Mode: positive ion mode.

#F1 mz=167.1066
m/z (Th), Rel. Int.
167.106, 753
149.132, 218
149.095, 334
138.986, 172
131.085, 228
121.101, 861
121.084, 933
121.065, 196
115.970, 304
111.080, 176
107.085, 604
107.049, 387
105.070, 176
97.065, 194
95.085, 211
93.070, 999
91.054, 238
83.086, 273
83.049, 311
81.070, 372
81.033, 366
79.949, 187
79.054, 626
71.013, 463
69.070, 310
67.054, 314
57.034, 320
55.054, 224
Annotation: Neutral losses: H2O to 149.095, 2 H2O to 131.085, CH2O2 to 121.101, C2H4O2 to 107.085. Fragments with one fitting formula: 149.095 C10H13O+, 121.101 C9H13+, 121.065 C8H9O+, 111.080 C7H11O+, 107.085 C8H11+, 107.049 C7H7O+, 105.070 C8H9+, 97.065 C6H9O+, 95.085 C7H11+, 93.070 C7H9+, 91.054 C7H7+, 83.086 C6H11+, 83.049 C5H7O+, 81.070 C6H9+, 81.033 C5H5O+, 79.054 C6H7+, 71.013 C3H3O2+, 69.070 C5H9+, 67.054 C5H7+, 57.034 C3H5O+, 55.054 C4H7+. No formula scored well. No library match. RT = 153 s

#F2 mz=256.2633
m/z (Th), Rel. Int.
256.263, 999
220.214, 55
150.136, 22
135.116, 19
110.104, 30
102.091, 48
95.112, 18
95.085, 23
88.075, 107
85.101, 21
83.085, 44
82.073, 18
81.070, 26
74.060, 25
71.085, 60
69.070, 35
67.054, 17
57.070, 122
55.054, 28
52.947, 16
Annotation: [M+H]+ of C16H33NO; probably Palmitamide, CCCCCCCCCCCCCCCC(N)=O or a near isomer. RT = 157 s.
Peaks:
- 55.054 = C4H7+
- 57.070 = C4H9+
- 67.054 = C5H7+
- 69.070 = C5H9+
- 71.085 = C5H11+
- 74.060 = C3H8NO+
- 81.070 = C6H9+
- 83.085 = C6H11+
- 85.101 = C6H13+
- 88.075 = C4H10NO+
- 95.085 = C7H11+
- 102.091 = C5H12NO+
- 135.116 = C10H15+
- 256.263 = precursor
Candidates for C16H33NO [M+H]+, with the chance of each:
- Palmitamide, CCCCCCCCCCCCCCCC(N)=O: 0.83
- something else: 0.17

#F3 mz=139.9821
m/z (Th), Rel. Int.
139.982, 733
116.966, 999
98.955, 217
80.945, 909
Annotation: Reads as inorganic or metal-containing ion. RT = 152 s

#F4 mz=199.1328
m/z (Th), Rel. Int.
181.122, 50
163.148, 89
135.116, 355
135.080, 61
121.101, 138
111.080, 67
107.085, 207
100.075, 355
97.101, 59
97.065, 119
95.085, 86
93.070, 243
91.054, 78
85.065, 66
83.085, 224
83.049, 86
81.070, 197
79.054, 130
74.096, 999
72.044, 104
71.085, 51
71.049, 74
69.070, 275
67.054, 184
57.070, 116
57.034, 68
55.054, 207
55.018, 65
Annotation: The ion is C11H19O3+. RT = 157 s.
Peaks:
- 55.018 = C3H3O+
- 55.054 = C4H7+
- 57.034 = C3H5O+
- 57.070 = C4H9+
- 67.054 = C5H7+
- 69.070 = C5H9+
- 71.049 = C4H7O+
- 71.085 = C5H11+
- 79.054 = C6H7+
- 81.070 = C6H9+
- 83.049 = C5H7O+
- 83.085 = C6H11+
- 85.065 = C5H9O+
- 91.054 = C7H7+
- 93.070 = C7H9+
- 95.085 = C7H11+
- 97.065 = C6H9O+
- 97.101 = C7H13+
- 107.085 = C8H11+ (loss of C3H8O3)
- 111.080 = C7H11O+ (loss of C4H8O2)
- 121.101 = C9H13+ (loss of C2H6O3)
- 135.080 = C9H11O+ (loss of C2H8O2)
- 135.116 = C10H15+ (loss of CH2O2 + H2O)
- 181.122 = C11H17O2+ (loss of H2O)

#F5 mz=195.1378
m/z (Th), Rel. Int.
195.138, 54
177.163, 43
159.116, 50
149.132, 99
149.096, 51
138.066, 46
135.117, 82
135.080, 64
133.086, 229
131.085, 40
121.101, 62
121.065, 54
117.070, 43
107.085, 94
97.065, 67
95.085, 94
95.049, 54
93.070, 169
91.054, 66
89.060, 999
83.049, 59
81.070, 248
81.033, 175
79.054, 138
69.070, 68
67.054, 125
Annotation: C12H19O2+; most likely C12H18O2 as [M+H]+. No structure assigned. RT = 151 s.
Peaks:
- 67.054 = C5H7+
- 69.070 = C5H9+
- 79.054 = C6H7+
- 81.033 = C5H5O+
- 81.070 = C6H9+
- 83.049 = C5H7O+
- 91.054 = C7H7+
- 93.070 = C7H9+
- 95.049 = C6H7O+
- 95.085 = C7H11+
- 97.065 = C6H9O+ (loss of C6H10O)
- 107.085 = C8H11+ (loss of C4H8O2)
- 117.070 = C9H9+ (loss of C3H10O2)
- 121.065 = C8H9O+ (loss of C4H10O)
- 121.101 = C9H13+ (loss of C3H6O2)
- 131.085 = C10H11+ (loss of C2H8O2)
- 135.080 = C9H11O+ (loss of C3H8O)
- 135.117 = C10H15+ (loss of C2H4O2)
- 149.096 = C10H13O+ (loss of C2H6O)
- 149.132 = C11H17+ (loss of CH2O2)
- 159.116 = C12H15+ (loss of 2 H2O)
- 195.138 = precursor

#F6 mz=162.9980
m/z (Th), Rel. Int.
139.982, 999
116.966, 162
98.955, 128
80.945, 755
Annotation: Reads as inorganic or metal-containing ion. RT = 154 s

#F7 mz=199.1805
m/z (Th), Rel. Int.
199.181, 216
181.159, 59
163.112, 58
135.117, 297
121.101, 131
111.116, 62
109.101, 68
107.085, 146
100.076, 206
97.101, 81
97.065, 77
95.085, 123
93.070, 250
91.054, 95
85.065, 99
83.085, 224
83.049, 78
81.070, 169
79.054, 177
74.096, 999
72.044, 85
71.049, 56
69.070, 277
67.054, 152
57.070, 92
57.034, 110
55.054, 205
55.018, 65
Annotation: C11H23N2O+; most likely C11H22N2O as [M+H]+. No structure assigned. A better scan would help confirm this. RT = 150 s.
Peaks:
- 55.018 = C3H3O+
- 55.054 = C4H7+
- 57.034 = C3H5O+
- 57.070 = C4H9+
- 67.054 = C5H7+
- 69.070 = C5H9+
- 71.049 = C4H7O+
- 72.044 = C3H6NO+
- 74.096 = C4H12N+
- 79.054 = C6H7+
- 81.070 = C6H9+
- 83.049 = C5H7O+
- 83.085 = C6H11+
- 85.065 = C5H9O+
- 91.054 = C7H7+
- 93.070 = C7H9+
- 95.085 = C7H11+
- 97.065 = C6H9O+
- 97.101 = C7H13+
- 100.076 = C5H10NO+ (loss of C6H13N)
- 107.085 = C8H11+ (loss of C3H12N2O)
- 109.101 = C8H13+ (loss of C3H10N2O)
- 111.116 = C8H15+ (loss of C3H8N2O)
- 121.101 = C9H13+ (loss of C2H10N2O)
- 135.117 = C10H15+ (loss of CH8N2O)
- 199.181 = precursor
Candidates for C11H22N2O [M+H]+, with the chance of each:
- 3-cyclohexyl-1,1-diethylurea, CCN(CC)C(=O)NC1CCCCC1: 0.12
- 3-(cyclopentylmethyl)-1,1-diethylurea, CCN(CC)C(=O)NCC1CCCC1: 0.03
- something else: 0.85

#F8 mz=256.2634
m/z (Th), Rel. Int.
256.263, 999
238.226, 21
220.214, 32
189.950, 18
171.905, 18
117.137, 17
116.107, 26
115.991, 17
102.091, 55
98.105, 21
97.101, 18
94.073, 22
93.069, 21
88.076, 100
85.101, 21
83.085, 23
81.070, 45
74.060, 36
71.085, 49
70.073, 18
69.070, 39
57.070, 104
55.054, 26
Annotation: [M+H]+ of C16H33NO; probably Palmitamide, CCCCCCCCCCCCCCCC(N)=O or a near isomer. RT = 150 s.
Peaks:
- 55.054 = C4H7+
- 57.070 = C4H9+
- 69.070 = C5H9+
- 71.085 = C5H11+
- 74.060 = C3H8NO+
- 81.070 = C6H9+
- 83.085 = C6H11+
- 85.101 = C6H13+
- 88.076 = C4H10NO+
- 93.069 = C7H9+
- 97.101 = C7H13+
- 102.091 = C5H12NO+
- 116.107 = C6H14NO+
- 256.263 = precursor
Candidates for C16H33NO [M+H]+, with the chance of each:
- Palmitamide, CCCCCCCCCCCCCCCC(N)=O: 0.84
- something else: 0.16

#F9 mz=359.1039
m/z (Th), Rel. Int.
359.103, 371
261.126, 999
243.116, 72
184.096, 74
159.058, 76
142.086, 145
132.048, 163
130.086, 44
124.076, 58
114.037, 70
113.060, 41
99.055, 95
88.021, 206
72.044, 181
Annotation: [M+H]+ of C11H23N2O7PS, probably Phosphopantetheine, CC(C)(COP(=O)(O)O)C(O)C(=O)NCCC(=O)NCCS. RT = 157 s.
Peaks:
- 72.044 = C3H6NO+
- 88.021 = C3H6NS+
- 99.055 = C4H7N2O+
- 113.060 = C6H9O2+
- 114.037 = C5H8NS+
- 124.076 = C7H10NO+
- 130.086 = C6H12NO2+
- 132.048 = C5H10NOS+ (*CCC(=O)NCCS)
- 142.086 = C7H12NO2+
- 159.058 = C6H11N2OS+
- 184.096 = C9H14NO3+
- 261.126 = C11H21N2O3S+ (*CC(C)(C)C(O)C(=O)NCCC(=O)NCCS)
- 359.103 = precursor
Candidates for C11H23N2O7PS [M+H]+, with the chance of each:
- Phosphopantetheine, CC(C)(COP(=O)(O)O)C(O)C(=O)NCCC(=O)NCCS: 0.80
- something else: 0.20

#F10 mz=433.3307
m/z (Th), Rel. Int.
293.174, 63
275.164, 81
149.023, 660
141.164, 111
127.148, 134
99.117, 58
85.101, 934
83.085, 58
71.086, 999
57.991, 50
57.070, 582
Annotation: C27H45O4+; most likely C27H44O4 as [M+H]+. No structure assigned. RT = 156 s.
Peaks:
- 57.070 = C4H9+
- 71.086 = C5H11+
- 83.085 = C6H11+
- 85.101 = C6H13+
- 99.117 = C7H15+
- 127.148 = C9H19+
- 141.164 = C10H21+
- 149.023 = C8H5O3+
- 275.164 = C17H23O3+
- 293.174 = C17H25O4+
Candidates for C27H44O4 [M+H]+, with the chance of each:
- CC(C)CCCCCCCOC(=O)c1ccccc1C(=O)OCCCCCCC(C)C: 0.14
- 2-O-decyl 1-O-nonyl benzene-1,2-dicarboxylate, CCCCCCCCCCOC(=O)c1ccccc1C(=O)OCCCCCCCCC: 0.09
- something else: 0.77

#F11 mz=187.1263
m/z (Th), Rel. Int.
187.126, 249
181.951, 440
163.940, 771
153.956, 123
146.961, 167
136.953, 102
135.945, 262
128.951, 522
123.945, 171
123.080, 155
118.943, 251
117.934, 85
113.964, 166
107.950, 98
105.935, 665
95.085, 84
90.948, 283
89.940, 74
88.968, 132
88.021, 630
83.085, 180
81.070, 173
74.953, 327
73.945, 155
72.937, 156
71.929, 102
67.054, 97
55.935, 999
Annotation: Reads as inorganic or metal-containing ion. A better scan would help confirm this. RT = 154 s

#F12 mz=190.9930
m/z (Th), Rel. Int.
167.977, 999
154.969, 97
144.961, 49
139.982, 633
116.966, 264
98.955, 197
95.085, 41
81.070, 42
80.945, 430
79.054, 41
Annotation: Reads as inorganic or metal-containing ion. RT = 151 s

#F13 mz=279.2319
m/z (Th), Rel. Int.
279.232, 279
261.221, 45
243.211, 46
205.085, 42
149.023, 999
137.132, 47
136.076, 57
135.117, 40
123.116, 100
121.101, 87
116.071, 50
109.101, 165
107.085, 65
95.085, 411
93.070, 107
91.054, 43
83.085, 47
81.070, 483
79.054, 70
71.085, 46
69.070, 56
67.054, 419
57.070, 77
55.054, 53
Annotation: The ion is C18H31O2+. Class: Fatty Acyls. RT = 151 s.
Peaks:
- 55.054 = C4H7+
- 57.070 = C4H9+
- 67.054 = C5H7+
- 69.070 = C5H9+
- 71.085 = C5H11+
- 79.054 = C6H7+
- 81.070 = C6H9+
- 83.085 = C6H11+
- 91.054 = C7H7+
- 93.070 = C7H9+
- 95.085 = C7H11+
- 107.085 = C8H11+
- 109.101 = C8H13+
- 121.101 = C9H13+
- 123.116 = C9H15+
- 135.117 = C10H15+
- 137.132 = C10H17+
- 243.211 = C18H27+ (loss of 2 H2O)
- 261.221 = C18H29O+ (loss of H2O)
- 279.232 = precursor

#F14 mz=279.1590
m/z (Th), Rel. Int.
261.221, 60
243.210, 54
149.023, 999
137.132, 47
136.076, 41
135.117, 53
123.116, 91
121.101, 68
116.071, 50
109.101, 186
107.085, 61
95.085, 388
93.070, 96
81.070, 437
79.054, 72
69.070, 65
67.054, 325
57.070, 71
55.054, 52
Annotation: Tentatively Dibutyl phthalate, CCCCOC(=O)c1ccccc1C(=O)OCCCC or a related isomer (C16H22O4, [M+H]+). RT = 151 s.
Peaks:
- 55.054 = C4H7+
- 57.070 = C4H9+
- 67.054 = C5H7+
- 69.070 = C5H9+
- 79.054 = C6H7+
- 81.070 = C6H9+
- 93.070 = C7H9+
- 95.085 = C7H11+
- 107.085 = C8H11+
- 109.101 = C8H13+
- 121.101 = C9H13+
- 123.116 = C9H15+
- 135.117 = C10H15+
- 137.132 = C10H17+
- 149.023 = C8H5O3+
Candidates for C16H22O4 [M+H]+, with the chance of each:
- Dibutyl phthalate, CCCCOC(=O)c1ccccc1C(=O)OCCCC: 0.66
- Diisobutyl phthalate, CC(C)COC(=O)c1ccccc1C(=O)OCC(C)C: 0.06
- something else: 0.28

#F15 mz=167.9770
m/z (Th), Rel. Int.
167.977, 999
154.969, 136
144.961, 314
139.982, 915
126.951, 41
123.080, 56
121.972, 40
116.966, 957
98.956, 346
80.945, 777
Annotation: Reads as inorganic or metal-containing ion. RT = 151 s

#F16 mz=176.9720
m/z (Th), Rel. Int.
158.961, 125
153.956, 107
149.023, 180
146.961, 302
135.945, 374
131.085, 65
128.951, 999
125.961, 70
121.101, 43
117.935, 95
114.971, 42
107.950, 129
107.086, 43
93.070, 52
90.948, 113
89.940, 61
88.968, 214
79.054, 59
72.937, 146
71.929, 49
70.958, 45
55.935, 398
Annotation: Reads as inorganic or metal-containing ion. RT = 156 s

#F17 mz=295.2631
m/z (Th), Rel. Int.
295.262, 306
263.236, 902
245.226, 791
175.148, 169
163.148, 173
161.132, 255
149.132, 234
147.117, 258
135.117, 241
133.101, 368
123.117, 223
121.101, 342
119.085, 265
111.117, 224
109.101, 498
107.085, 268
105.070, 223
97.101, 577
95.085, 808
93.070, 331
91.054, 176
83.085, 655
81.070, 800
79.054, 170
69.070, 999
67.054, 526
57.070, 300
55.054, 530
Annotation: A weak lead: FA 18:1;O methyl ester, C19H36O3, [M+H-H2O]+. RT = 153 s.
Peaks:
- 55.054 = C4H7+
- 57.070 = C4H9+
- 67.054 = C5H7+
- 69.070 = C5H9+
- 79.054 = C6H7+
- 81.070 = C6H9+
- 83.085 = C6H11+
- 91.054 = C7H7+
- 93.070 = C7H9+
- 95.085 = C7H11+
- 97.101 = C7H13+
- 105.070 = C8H9+
- 107.085 = C8H11+
- 109.101 = C8H13+
- 111.117 = C8H15+
- 119.085 = C9H11+
- 121.101 = C9H13+
- 123.117 = C9H15+
- 133.101 = C10H13+
- 135.117 = C10H15+
- 147.117 = C11H15+
- 149.132 = C11H17+
- 161.132 = C12H17+
- 163.148 = C12H19+
- 245.226 = C18H29+ (loss of CH6O2)
- 263.236 = C18H31O+ (loss of CH4O)
- 295.262 = precursor

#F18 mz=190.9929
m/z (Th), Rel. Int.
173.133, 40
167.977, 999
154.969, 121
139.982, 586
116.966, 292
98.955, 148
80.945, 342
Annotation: Reads as inorganic or metal-containing ion. RT = 158 s

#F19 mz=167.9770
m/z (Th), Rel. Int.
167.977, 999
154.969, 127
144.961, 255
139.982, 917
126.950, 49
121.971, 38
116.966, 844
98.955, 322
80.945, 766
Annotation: Reads as inorganic or metal-containing ion. RT = 158 s

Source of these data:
Organism or sample type: Mus musculus
MS platform: Q Exactive
Data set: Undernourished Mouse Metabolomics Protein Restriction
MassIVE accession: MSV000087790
